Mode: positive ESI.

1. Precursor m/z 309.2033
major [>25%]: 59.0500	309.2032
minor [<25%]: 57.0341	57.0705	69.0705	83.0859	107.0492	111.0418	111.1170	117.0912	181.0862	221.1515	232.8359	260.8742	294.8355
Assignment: Tentatively 2,2,4-Trimethyl-1,3-pentadienol diisobutyrate, CC(C)C(=O)OCC(C)(C)C(OC(=O)C(C)C)C(C)C or a related isomer (C16H30O4, [M+Na]+). RT 40.8 min.
Assigned peaks: 57.0341 C3H5O+ | 57.0705 C4H9+ | 59.0500 C3H7O+ | 69.0705 C5H9+ | 111.0418 C4H8NaO2+ | 111.1170 C8H15+ | 117.0912 C6H13O2+ | 221.1515 C12H22NaO2+ (C4H8O2 lost) | 309.2032 precursor
Possible structures for C16H30O4 [M+Na]+ (probability): 2,2,4-Trimethyl-1,3-pentadienol diisobutyrate, CC(C)C(=O)OCC(C)(C)C(OC(=O)C(C)C)C(C)C: 0.30 | other: 0.70

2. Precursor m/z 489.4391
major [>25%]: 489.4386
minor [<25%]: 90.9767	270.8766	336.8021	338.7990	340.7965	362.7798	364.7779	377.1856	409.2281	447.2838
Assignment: Ion formula C29H58N2NaO2+; adduct and structure open. Another ion of the same compound would help confirm this. RT 40.8 min.

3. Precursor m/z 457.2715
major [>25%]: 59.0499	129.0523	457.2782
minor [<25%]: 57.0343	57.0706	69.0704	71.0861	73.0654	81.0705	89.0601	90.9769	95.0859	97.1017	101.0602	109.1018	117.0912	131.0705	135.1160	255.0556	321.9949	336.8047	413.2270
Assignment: Tentatively Diisononyl phthalate, CC(C)CCCCCCOC(=O)c1ccccc1C(=O)OCCCCCCC(C)C or a related isomer (C26H42O4, [M+K]+). Another ion of the same compound would help confirm this. RT 40.9 min.
Assigned peaks: 57.0343 C3H5O+ | 57.0706 C4H9+ | 59.0499 C3H7O+ | 69.0704 C5H9+ | 71.0861 C5H11+ | 73.0654 C4H9O+ | 81.0705 C6H9+ | 95.0859 C7H11+ | 97.1017 C7H13+ | 101.0602 C5H9O2+ | 109.1018 C8H13+ | 117.0912 C6H13O2+ | 131.0705 C6H11O3+ | 457.2782 precursor

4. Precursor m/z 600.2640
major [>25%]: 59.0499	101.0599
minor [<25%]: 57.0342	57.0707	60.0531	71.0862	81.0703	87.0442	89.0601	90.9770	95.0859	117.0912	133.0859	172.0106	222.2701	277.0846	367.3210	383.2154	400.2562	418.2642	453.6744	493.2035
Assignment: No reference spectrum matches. No formula scored well. Small ions: 117.0912 C6H13O2+, 101.0599 C5H9O2+, 89.0601 C4H9O2+, 57.0342 C3H5O+. Commonly read as 89.0601 (polyethylene glycol unit), though other structures fit. RT 40.9 min.

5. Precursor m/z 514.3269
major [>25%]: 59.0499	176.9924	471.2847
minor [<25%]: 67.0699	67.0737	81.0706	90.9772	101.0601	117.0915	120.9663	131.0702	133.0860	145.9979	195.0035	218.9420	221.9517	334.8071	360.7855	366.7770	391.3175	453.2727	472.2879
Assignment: A weak lead: LPE O-20:2, C25H50NO6P, [M+Na]+. RT 40.9 min.
Assigned peaks: 59.0499 C3H7O+ | 101.0601 C5H9O2+ | 117.0915 C6H13O2+ | 131.0702 C6H11O3+ | 145.9979 C2H6NNaO3P+ | 176.9924 C3H7NaO5P+ | 195.0035 C3H9NaO6P+ | 471.2847 C23H45NaO6P+ (C2H5N lost)

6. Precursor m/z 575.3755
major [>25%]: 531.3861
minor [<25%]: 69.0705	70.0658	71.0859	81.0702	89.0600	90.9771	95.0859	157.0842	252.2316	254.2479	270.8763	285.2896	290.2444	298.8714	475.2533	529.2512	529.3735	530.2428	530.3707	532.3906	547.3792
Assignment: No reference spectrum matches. Formula candidates: C36H52N2O2P+ (score 0.11, explains 58%). Small ions: 70.0658 C4H8N+. RT 40.9 min.

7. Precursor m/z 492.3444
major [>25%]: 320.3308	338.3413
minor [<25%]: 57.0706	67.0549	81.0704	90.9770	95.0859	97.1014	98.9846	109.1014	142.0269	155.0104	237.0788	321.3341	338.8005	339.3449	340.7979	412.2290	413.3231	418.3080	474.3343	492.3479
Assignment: Ion formula C25H51NO6P+; adduct and structure open. RT 40.9 min.

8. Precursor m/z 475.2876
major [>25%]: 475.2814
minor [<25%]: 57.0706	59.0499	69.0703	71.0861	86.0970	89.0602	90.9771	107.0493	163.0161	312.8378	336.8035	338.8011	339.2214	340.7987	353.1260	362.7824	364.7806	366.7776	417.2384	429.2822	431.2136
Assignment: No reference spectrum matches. No formula scored well. Small ions: 107.0493 C7H7O+, 89.0602 C4H9O2+, 86.0970 C5H12N+, 71.0861 C5H11+, 69.0703 C5H9+. Commonly read as 89.0602 (polyethylene glycol unit), 86.0970 (leucine or isoleucine immonium), though other structures fit. RT 41.0 min.

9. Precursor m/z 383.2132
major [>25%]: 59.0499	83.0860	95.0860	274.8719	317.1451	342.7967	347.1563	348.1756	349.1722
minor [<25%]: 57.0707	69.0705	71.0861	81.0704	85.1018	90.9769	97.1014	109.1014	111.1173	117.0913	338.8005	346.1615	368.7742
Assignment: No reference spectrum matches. No formula scored well. Small ions: 117.0913 C6H13O2+, 111.1173 C8H15+, 109.1014 C8H13+, 97.1014 C7H13+, 95.0860 C7H11+, 85.1018 C6H13+, 83.0860 C6H11+, 81.0704 C6H9+, 71.0861 C5H11+, 69.0705 C5H9+. RT 41.0 min.

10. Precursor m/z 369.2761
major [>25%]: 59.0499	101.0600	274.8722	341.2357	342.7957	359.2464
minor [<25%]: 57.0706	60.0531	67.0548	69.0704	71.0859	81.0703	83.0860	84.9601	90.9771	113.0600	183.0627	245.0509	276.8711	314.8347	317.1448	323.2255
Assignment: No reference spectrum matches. No formula scored well. Small ions: 113.0600 C6H9O2+, 101.0600 C5H9O2+, 83.0860 C6H11+, 81.0703 C6H9+, 71.0859 C5H11+, 69.0704 C5H9+, 67.0548 C5H7+, 57.0706 C4H9+. RT 41.0 min.

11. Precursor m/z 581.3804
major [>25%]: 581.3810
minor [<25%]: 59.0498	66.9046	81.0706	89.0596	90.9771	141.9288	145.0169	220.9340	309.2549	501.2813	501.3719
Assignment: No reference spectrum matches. No formula scored well. Small ions: 89.0596 C4H9O2+, 81.0706 C6H9+, 59.0498 C3H7O+. RT 41.0 min.

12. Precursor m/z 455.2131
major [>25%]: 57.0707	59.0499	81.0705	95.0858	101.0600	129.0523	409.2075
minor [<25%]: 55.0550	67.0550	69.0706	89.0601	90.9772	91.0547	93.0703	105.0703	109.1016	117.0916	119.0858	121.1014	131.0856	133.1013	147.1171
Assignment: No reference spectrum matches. No formula scored well. Small ions: 147.1171 C11H15+, 133.1013 C10H13+, 131.0856 C10H11+, 121.1014 C9H13+, 119.0858 C9H11+, 117.0916 C6H13O2+, 109.1016 C8H13+, 105.0703 C8H9+, 101.0600 C5H9O2+, 95.0858 C7H11+, 93.0703 C7H9+, 91.0547 C7H7+, 89.0601 C4H9O2+, 81.0705 C6H9+, 69.0706 C5H9+. Commonly read as 91.0547 (benzyl or tropylium), though other structures fit. RT 41.0 min.

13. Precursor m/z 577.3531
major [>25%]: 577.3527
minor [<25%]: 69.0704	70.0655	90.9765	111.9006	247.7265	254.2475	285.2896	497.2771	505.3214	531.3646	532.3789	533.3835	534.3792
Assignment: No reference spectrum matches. No formula scored well. Small ions: 70.0655 C4H8N+, 69.0704 C5H9+. RT 41.0 min.

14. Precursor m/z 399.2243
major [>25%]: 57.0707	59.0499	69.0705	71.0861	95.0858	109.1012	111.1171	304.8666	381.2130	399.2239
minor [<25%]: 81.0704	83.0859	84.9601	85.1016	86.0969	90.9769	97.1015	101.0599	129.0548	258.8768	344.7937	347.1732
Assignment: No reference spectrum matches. No formula scored well. Small ions: 129.0548 C6H9O3+, 111.1171 C8H15+, 109.1012 C8H13+, 101.0599 C5H9O2+, 97.1015 C7H13+, 95.0858 C7H11+, 86.0969 C5H12N+, 85.1016 C6H13+, 83.0859 C6H11+, 81.0704 C6H9+, 71.0861 C5H11+, 69.0705 C5H9+. Commonly read as 86.0969 (leucine or isoleucine immonium), though other structures fit. RT 41.1 min.

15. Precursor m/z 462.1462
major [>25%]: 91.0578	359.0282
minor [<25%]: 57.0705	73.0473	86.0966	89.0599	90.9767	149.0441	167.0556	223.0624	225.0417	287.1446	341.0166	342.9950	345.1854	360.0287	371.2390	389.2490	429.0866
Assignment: Reads as siloxane background ion. RT 41.2 min.

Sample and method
Organism or sample type: Bathymodiolus brooksi
Mass spectrometer: Q Exactive
Preparation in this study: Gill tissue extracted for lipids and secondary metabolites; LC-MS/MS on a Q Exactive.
Material: gill tissue
Project: Bathymodiolus comp
